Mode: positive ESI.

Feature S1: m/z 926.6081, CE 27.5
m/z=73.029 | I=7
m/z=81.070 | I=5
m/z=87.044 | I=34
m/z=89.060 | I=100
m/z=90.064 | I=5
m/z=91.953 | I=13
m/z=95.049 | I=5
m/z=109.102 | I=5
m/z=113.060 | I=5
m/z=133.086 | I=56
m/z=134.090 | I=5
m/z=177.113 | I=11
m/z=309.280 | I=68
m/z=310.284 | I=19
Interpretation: Small ions: 89.060 C4H9O2+, 87.044 C4H7O2+, 81.070 C6H9+, 73.029 C3H5O2+. Possible markers: 89.060 (polyethylene glycol unit). The spectrum may be mixed. Retention time: 5.7 min.

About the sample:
Sample origin: Mus musculus
Mass spectrometer: Thermo Q Exactive Orbitrap
Study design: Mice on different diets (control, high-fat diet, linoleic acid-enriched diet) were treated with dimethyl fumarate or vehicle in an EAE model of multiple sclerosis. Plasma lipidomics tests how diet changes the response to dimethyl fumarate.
Sample: medium: control diet; treatment: vehicle; material: blood plasma; chromatography: Reversed phase; Thermo Acclaim C30 (150 x 2.1mm,3um)
Dataset: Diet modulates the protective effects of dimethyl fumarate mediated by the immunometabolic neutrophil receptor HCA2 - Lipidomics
